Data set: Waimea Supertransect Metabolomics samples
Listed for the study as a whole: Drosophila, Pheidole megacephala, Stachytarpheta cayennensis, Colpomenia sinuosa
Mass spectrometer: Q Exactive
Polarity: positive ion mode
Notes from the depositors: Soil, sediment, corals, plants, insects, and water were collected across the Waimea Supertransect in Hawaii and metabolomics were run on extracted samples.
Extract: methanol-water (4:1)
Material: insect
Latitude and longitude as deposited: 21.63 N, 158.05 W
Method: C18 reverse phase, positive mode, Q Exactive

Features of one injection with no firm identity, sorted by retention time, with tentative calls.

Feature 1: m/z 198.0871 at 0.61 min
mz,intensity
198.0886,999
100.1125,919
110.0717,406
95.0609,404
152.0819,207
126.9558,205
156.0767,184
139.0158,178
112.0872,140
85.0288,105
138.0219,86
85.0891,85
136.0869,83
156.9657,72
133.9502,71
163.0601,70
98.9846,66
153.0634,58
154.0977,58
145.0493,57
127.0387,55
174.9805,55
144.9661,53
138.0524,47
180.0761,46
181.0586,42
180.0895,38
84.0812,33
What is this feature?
C8H12N3O3+; most likely C8H11N3O3 as [M+H]+. No structure assigned. Likely class: Carboxylic acids and derivatives.
Candidates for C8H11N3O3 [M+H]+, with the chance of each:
- N-Acetylhistidine, CC(=O)NC(Cc1cnc[nH]1)C(=O)O: 28%
- something else: 72%
Annotated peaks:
- 198.0886 C8H12N3O3+ (precursor)
- 156.0767 C6H10N3O2+ (loss of C2H2O)
- 154.0977 C7H12N3O+ (loss of CO2)
- 152.0819 C7H10N3O+ (loss of CH2O2)
- 136.0869 C7H10N3+ (loss of CH2O3)
- 127.0387 C6H7O3+ (loss of C2H5N3)
- 112.0872 C5H10N3+ (loss of C3H2O3)
- 110.0717 C5H8N3+ (loss of C3H4O3)
- 95.0609 C5H7N2+
- 85.0288 C4H5O2+

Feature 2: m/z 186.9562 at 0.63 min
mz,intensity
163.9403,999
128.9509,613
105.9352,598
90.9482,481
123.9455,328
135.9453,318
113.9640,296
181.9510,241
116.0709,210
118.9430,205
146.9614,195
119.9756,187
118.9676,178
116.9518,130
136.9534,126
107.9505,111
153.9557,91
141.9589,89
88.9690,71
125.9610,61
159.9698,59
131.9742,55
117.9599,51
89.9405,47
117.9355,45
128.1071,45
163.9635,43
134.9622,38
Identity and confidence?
Likely inorganic or metal-containing ion.

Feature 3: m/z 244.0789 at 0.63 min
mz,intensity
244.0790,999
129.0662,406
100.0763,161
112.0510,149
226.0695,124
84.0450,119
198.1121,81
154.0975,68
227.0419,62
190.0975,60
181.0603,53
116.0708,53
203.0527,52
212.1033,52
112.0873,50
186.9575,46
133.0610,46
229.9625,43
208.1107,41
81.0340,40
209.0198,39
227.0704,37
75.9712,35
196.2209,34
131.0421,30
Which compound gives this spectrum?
The ion is C8H15NNaO6+. This scan alone may not settle the call.
